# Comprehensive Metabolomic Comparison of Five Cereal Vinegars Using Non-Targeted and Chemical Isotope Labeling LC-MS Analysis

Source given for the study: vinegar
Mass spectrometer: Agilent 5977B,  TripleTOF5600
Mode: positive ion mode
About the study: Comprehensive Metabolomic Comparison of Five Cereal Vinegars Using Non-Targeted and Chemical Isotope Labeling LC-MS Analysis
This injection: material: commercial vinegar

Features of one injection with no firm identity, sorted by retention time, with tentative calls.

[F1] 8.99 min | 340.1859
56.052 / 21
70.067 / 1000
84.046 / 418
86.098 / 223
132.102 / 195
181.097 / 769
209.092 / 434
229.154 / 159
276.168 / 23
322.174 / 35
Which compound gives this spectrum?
The ion is C16H26N3O5+. Some main peaks are unassigned, so the spectrum may be mixed.

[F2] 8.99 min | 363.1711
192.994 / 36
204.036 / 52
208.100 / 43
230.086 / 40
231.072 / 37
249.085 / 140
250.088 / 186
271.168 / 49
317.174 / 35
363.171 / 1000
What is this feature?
The ion is C16H25N3NaO5+. What was isolated is the M+1 isotope of that ion.

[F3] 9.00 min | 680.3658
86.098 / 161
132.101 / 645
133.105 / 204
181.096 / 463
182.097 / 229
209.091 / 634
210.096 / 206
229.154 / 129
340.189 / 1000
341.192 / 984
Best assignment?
Tentative composition C32H51N6O10+. What was isolated is the M+1 isotope of that ion.

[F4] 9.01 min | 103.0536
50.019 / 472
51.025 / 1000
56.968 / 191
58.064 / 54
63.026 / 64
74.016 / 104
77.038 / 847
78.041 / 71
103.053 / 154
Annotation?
Tentative composition C8H7+. This ion alone may not settle the call. Some main peaks are unassigned, so the spectrum may be mixed.

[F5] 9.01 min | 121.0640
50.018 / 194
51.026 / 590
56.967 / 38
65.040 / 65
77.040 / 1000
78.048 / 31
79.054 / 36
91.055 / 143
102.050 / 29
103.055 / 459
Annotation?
The ion is C8H9O+. Possibly formed in the source. Some main peaks are unassigned, so the spectrum may be mixed.

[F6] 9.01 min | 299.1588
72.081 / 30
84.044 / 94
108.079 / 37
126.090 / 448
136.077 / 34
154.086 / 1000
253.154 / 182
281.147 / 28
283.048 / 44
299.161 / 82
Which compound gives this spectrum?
Ion C14H23N2O5+, likely [M+H]+ of C14H22N2O5; structure open. Likely class: Carboxylic acids and derivatives.
Peak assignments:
299.161 = C14H23N2O5+ precursor
253.154 = C13H21N2O3+
154.086 = C8H12NO2+
84.044 = C4H6NO+

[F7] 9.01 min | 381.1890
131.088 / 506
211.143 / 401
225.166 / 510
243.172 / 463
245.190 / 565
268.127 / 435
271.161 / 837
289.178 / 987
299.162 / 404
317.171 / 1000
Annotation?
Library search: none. Formula: undetermined.

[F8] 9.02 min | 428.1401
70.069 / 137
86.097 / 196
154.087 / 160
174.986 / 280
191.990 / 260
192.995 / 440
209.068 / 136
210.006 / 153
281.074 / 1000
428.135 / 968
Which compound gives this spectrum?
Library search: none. Formula: undetermined. By mass alone: 154.087 C8H12NO2+, 86.097 C5H12N+. Possible markers: 86.097 (leucine or isoleucine immonium).

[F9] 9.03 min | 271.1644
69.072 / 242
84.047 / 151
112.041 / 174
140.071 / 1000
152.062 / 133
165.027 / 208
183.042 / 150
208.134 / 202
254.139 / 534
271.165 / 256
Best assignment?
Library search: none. Tentative formulas, best first: C13H23N2O4+ 0.93. Top candidate: [M+H]+ of C13H22N2O4. Assuming C13H23N2O4+: assigned ions: 254.139 C13H20NO4+, 208.134 C12H18NO2+, 140.071 C7H10NO2+. Losses from the precursor: NH3 to 254.139.

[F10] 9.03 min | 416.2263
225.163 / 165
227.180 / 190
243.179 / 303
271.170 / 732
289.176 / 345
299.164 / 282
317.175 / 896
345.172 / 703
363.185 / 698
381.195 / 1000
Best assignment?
Ion C20H34NO8+, likely [M+NH4]+ of C20H30O8; structure open.
Peak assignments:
345.172 = C20H25O5+
317.175 = C19H25O4+
299.164 = C19H23O3+
271.170 = C18H23O2+
227.180 = C17H23+
225.163 = C17H21+

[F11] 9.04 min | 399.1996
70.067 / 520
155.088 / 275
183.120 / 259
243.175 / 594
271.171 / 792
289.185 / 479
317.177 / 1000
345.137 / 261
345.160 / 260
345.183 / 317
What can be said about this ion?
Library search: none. Formula: undetermined.

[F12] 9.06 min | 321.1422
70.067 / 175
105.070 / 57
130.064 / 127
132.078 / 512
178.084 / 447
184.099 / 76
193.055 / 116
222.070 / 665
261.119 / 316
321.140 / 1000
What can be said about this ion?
The ion is C14H22N2NaO5+. This ion alone may not settle the call.

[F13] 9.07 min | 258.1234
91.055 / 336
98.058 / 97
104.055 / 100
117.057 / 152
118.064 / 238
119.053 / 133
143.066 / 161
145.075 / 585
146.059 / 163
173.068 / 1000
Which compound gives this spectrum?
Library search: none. Formula: undetermined. By mass alone: 91.055 C7H7+. Possible markers: 91.055 (benzyl or tropylium).

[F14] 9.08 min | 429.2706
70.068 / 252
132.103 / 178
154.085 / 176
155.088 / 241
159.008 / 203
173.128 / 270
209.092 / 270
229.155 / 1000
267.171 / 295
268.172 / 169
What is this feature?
Tentative composition C20H37N4O6+.
Peak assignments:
268.172 = C18H22NO+
267.171 = C14H23N2O3+
229.155 = C11H21N2O3+
209.092 = C10H13N2O3+
173.128 = C8H17N2O2+
154.085 = C6H10N4O+•
132.103 = C6H14NO2+

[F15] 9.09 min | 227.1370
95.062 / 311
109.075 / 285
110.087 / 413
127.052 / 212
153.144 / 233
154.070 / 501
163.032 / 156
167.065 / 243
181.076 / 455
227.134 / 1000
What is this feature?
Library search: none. Formula: undetermined.

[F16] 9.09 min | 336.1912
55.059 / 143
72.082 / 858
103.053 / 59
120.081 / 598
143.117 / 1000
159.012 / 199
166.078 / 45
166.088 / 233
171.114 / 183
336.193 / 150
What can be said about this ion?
Tentative composition C17H26N3O4+. A better scan would help confirm this.

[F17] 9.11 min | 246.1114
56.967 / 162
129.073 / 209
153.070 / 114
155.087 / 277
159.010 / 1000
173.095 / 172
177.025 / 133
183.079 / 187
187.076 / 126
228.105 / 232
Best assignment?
Tentative composition C14H16NO3+. This ion alone may not settle the call. Some main peaks are unassigned, so the spectrum may be mixed.

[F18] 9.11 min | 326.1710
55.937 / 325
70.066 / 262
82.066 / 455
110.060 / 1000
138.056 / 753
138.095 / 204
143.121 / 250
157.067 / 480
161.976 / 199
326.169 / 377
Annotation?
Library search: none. Formula: undetermined. By mass alone: 138.056 C7H8NO2+, 70.066 C4H8N+. Possible markers: 70.066 (proline immonium).

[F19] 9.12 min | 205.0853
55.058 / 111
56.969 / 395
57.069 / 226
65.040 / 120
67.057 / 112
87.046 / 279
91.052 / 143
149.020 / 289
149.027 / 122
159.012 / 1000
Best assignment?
Tentative composition C12H13O3+. Some main peaks are unassigned, so the spectrum may be mixed.

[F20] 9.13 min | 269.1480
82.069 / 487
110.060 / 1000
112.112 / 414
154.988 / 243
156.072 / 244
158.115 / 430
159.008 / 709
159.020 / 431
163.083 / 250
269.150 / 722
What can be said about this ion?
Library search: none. Formula: undetermined. By mass alone: 112.112 C7H14N+.

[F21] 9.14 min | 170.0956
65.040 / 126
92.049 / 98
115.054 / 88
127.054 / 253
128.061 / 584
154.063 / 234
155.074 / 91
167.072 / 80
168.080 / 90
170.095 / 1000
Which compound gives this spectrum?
The ion is C12H12N+.

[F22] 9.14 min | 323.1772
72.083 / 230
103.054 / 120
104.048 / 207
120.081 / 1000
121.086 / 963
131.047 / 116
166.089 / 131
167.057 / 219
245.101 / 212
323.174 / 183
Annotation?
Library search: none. Formula: undetermined. By mass alone: 121.086 C5H13O3+, 120.081 C8H10N+. Possible markers: 120.081 (phenylalanine immonium).

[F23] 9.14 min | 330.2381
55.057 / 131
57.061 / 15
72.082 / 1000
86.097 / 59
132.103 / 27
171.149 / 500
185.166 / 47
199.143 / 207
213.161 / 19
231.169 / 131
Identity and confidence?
The ion is C16H32N3O4+.

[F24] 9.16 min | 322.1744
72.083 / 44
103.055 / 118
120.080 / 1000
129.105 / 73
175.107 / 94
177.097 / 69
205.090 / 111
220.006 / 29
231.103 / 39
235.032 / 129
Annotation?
Ion C16H24N3O4+, likely [M+H]+ of C16H23N3O4; structure open. A better scan would help confirm this.
Possible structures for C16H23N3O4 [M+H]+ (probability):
Val-Gly-Phe, CC(C)C(N)C(=O)NCC(=O)NC(Cc1ccccc1)C(=O)O 47%
something else 53%
Peak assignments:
205.090 = C15H11N+•
175.107 = C7H15N2O3+
120.080 = C8H10N+
103.055 = C8H7+

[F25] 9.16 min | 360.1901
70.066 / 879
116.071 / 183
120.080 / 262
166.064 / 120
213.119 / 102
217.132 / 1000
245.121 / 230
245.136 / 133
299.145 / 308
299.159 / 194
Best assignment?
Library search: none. Formula: undetermined. By mass alone: 120.080 C8H10N+, 116.071 C5H10NO2+. Possible markers: 120.080 (phenylalanine immonium).

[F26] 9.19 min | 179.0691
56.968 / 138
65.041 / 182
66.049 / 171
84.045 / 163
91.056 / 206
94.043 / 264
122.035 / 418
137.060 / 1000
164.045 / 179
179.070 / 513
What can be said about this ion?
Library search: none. Formula: undetermined. Losses from the precursor: C2H2O to 137.060. By mass alone: 84.045 C4H6NO+. Possible markers: 84.045 (glutamate or glutamine fragment).

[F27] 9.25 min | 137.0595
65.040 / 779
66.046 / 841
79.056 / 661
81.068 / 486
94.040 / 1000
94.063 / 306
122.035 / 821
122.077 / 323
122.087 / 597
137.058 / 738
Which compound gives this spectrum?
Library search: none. Formula: undetermined. By mass alone: 122.035 C5H4N3O+.

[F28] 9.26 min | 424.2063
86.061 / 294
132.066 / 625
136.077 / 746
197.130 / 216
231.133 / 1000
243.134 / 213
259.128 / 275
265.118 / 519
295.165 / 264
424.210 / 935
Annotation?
Tentative composition C20H30N3O7+.
Possible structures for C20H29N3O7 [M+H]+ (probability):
Glu-Tyr-Leu, CC(C)CC(NC(=O)C(Cc1ccc(O)cc1)NC(=O)C(N)CCC(=O)O)C(=O)O 13%
Glu-Tyr-Ile, CCC(C)C(NC(=O)C(Cc1ccc(O)cc1)NC(=O)C(N)CCC(=O)O)C(=O)O 10%
CCCCC(N)C(=O)NC(Cc1ccc(O)cc1)C(=O)NC(CCC(=O)O)C(=O)O 4%
Tyr-Glu-Ile, CCC(C)C(NC(=O)C(CCC(=O)O)NC(=O)C(N)Cc1ccc(O)cc1)C(=O)O 4%
Tyr-Glu-Leu, CC(C)CC(NC(=O)C(CCC(=O)O)NC(=O)C(N)Cc1ccc(O)cc1)C(=O)O 3%
something else 66%
Peak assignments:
424.210 = C20H30N3O7+ precursor
295.165 = C15H23N2O4+
265.118 = C13H17N2O4+
259.128 = C11H19N2O5+
243.134 = C11H19N2O4+
231.133 = C10H19N2O4+
197.130 = C10H17N2O2+
136.077 = C8H10NO+
132.066 = C5H10NO3+

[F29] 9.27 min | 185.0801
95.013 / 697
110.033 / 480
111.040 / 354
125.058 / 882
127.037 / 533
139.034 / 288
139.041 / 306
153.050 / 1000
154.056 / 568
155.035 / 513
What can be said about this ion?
The ion is C9H13O4+. Some main peaks are unassigned, so the spectrum may be mixed.

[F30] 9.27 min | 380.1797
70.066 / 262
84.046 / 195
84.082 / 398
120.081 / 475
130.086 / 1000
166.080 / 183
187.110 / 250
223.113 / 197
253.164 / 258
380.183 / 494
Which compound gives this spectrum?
Ion C18H26N3O6+, likely [M+H]+ of C18H25N3O6; structure open. A better scan would help confirm this.
Peak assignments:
380.183 = C18H26N3O6+ precursor
223.113 = C16H15O+
187.110 = C11H13N3+•
130.086 = C6H12NO2+
120.081 = C8H10N+
84.046 = C4H6NO+
70.066 = C4H8N+
